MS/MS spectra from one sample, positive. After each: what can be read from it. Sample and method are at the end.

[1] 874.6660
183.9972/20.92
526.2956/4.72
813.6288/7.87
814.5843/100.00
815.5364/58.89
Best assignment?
Ion formula probably C52H93NO7P+. A better scan would help confirm this. Confidence 0.82. Elutes at 22.9 min.

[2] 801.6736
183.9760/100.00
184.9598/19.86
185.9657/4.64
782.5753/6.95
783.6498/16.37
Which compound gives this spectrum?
Ion formula probably C46H92N2O6P+. The selected precursor is its M+2 isotope peak. Elutes at 22.9 min.

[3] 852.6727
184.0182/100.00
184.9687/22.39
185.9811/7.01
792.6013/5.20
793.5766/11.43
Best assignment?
Ion formula probably C50H93NO7P+. The selected precursor is its M+2 isotope peak. Elutes at 22.9 min.

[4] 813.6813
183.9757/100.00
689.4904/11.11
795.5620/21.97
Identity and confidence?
Ion formula probably C47H94N2O6P+. A better scan would help confirm this. Elutes at 23.0 min.

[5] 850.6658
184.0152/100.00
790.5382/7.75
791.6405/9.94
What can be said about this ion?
A weak lead: PC 42:3, C50H94NO8P, [M+H-H2O]+. Confidence 0.59. Elutes at 23.0 min.

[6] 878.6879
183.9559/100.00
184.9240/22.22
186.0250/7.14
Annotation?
Ion formula probably C52H95NO7P+. The selected precursor is its M+2 isotope peak. Confidence 0.63. Elutes at 23.0 min.

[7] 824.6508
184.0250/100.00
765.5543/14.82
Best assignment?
Ion formula probably C48H91NO7P+. Elutes at 23.1 min.

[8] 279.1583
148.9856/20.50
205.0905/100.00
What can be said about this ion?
Ion formula probably C16H23O4+. Some main peaks are unassigned, so the spectrum may be mixed. Elutes at 23.1 min.

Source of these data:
Organism: Homo sapiens
Mass spectrometer: LTQ Velos ETD
Clinical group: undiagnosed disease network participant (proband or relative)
Method: LC-MS/MS lipidomics positive mode
Material: blood plasma
Project: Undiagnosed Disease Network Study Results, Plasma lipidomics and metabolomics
